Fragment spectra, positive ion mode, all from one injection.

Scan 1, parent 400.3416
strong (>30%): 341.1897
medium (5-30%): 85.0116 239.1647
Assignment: The ion is C23H46NO4+. Some main peaks are unassigned, so the spectrum may be mixed. Eluted at 432 s.

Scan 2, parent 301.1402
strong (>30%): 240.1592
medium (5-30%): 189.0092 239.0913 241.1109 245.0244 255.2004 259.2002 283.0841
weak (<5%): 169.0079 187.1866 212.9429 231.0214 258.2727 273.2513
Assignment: The ion is C16H22NaO4+. Another ion of the same compound would help confirm this. Some main peaks are unassigned, so the spectrum may be mixed. Eluted at 434 s.

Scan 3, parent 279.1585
strong (>30%): 149.0233 [C8H5O3+]
weak (<5%): 95.0853 [C7H11+]
Assignment: Tentatively Dibutyl phthalate, CCCCOC(=O)c1ccccc1C(=O)OCCCC or a related isomer (C16H22O4, [M+H]+). Class: Benzene and substituted derivatives. Eluted at 436 s.
Candidates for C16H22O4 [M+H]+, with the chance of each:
- Dibutyl phthalate, CCCCOC(=O)c1ccccc1C(=O)OCCCC 0.52
- Diisobutyl phthalate, CC(C)COC(=O)c1ccccc1C(=O)OCC(C)C 0.07
- MEHP, CCCCC(CC)COC(=O)c1ccccc1C(=O)O 0.05
- other 0.36

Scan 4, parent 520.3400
strong (>30%): 104.1069 [C5H14NO+] 184.0734 [C5H15NO4P+]
medium (5-30%): 146.9819 461.2546 502.3301 [C26H49NO6P+ loss of H2O] 520.3395 [C26H51NO7P+ (precursor)]
weak (<5%): 460.2521
Assignment: Ion C26H51NO7P+, likely [M+H]+ of C26H50NO7P; structure open. Class: Glycerophospholipids. Eluted at 440 s.

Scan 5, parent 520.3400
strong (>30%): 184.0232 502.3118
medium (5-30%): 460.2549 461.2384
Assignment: The ion is C26H51NO7P+. A better scan would help confirm this. Some main peaks are unassigned, so the spectrum may be mixed. Eluted at 440 s.

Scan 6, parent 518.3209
strong (>30%): 146.9819 [C2H5NaO4P+] 313.2738 [C19H37O3+] 459.2484 [C21H41NaO7P+ loss of C3H9N]
medium (5-30%): 104.1069 [C5H14NO+] 518.3235 [C24H50NNaO7P+ (precursor)]
Assignment: A weak lead: LPC 16:0, C24H50NO7P, [M+Na]+. Eluted at 442 s.

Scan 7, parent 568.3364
strong (>30%): 104.1068 [C5H14NO+] 509.2636 [C25H43NaO7P+ loss of C3H9N]
medium (5-30%): 146.9819 [C2H5NaO4P+] 184.0733 363.2892 [C23H39O3+] 568.3432 [C28H52NNaO7P+ (precursor)]
Assignment: Ion C28H52NNaO7P+, likely [M+Na]+ of C28H52NO7P; structure open. Class: Glycerophospholipids. Eluted at 444 s.

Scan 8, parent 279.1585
strong (>30%): 149.0232 [C8H5O3+]
medium (5-30%): 95.0853 [C7H11+]
weak (<5%): 109.1010 [C8H13+] 123.1167
Assignment: Tentatively Dibutyl phthalate, CCCCOC(=O)c1ccccc1C(=O)OCCCC or a related isomer (C16H22O4, [M+H]+). Class: Benzene and substituted derivatives. Eluted at 447 s.
Candidates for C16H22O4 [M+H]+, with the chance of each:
- Dibutyl phthalate, CCCCOC(=O)c1ccccc1C(=O)OCCCC 0.52
- Diisobutyl phthalate, CC(C)COC(=O)c1ccccc1C(=O)OCC(C)C 0.07
- MEHP, CCCCC(CC)COC(=O)c1ccccc1C(=O)O 0.05
- other 0.36

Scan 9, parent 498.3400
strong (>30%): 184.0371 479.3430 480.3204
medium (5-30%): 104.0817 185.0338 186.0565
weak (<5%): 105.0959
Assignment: Best ion formula, uncertain: C27H48NO7+. A better scan would help confirm this. Some main peaks are unassigned, so the spectrum may be mixed. Eluted at 449 s.

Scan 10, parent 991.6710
strong (>30%): 496.3610 599.4118 [C28H59N2O11+]
medium (5-30%): 478.3495 497.2412 510.3535
weak (<5%): 600.3795
Assignment: The ion is C48H101N2O14P2+. A better scan would help confirm this. Eluted at 449 s.

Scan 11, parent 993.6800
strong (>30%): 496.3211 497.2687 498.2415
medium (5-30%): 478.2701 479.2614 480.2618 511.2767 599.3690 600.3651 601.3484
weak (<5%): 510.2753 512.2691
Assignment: Best ion formula, uncertain: C48H101N2O14P2+. The selected precursor is its M+2 isotope peak. Eluted at 452 s.

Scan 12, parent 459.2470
strong (>30%): 146.9819 [C2H5NaO4P+] 459.2486 [C21H41NaO7P+ (precursor)]
medium (5-30%): 313.2739 [C19H37O3+]
weak (<5%): 176.9925 415.2220 [C19H37NaO6P+ loss of C2H4O]
Assignment: Tentatively C=COP(=O)(O)OCC(O)COC(=O)CCCCCCCCCCCCCCC or a related isomer (C21H41O7P, [M+Na]+). Class: Glycerophospholipids. Eluted at 454 s.
Candidates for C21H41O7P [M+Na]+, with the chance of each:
- C=COP(=O)(O)OCC(O)COC(=O)CCCCCCCCCCCCCCC 0.25
- CCCCCCCCCCCCCCCC(=O)OCC(O)COP1(=O)OCCO1 (in silico) 0.10
- other 0.65

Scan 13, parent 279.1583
strong (>30%): 149.0232 [C8H5O3+]
weak (<5%): 95.0855 109.1010 123.1171 137.1327
Assignment: Tentatively Dibutyl phthalate, CCCCOC(=O)c1ccccc1C(=O)OCCCC or a related isomer (C16H22O4, [M+H]+). Class: Benzene and substituted derivatives. Eluted at 456 s.
Candidates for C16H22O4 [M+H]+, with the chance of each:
- Dibutyl phthalate, CCCCOC(=O)c1ccccc1C(=O)OCCCC 0.52
- Diisobutyl phthalate, CC(C)COC(=O)c1ccccc1C(=O)OCC(C)C 0.07
- MEHP, CCCCC(CC)COC(=O)c1ccccc1C(=O)O 0.05
- other 0.36

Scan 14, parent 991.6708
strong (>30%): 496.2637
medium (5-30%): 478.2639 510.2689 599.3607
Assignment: The ion is C48H101N2O14P2+. A better scan would help confirm this. Eluted at 458 s.

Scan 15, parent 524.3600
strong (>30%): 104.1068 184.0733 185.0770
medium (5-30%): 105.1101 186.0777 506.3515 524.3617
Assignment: Best ion formula, uncertain: C26H53NO7P+. The selected precursor is its M+2 isotope peak. Eluted at 464 s.

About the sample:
Organism or sample type: Homo sapiens
Mass spectrometer: LTQ Velos ETD
Method: LC-MS/MS lipidomics positive mode
Clinical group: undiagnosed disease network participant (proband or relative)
Material: blood plasma
Dataset: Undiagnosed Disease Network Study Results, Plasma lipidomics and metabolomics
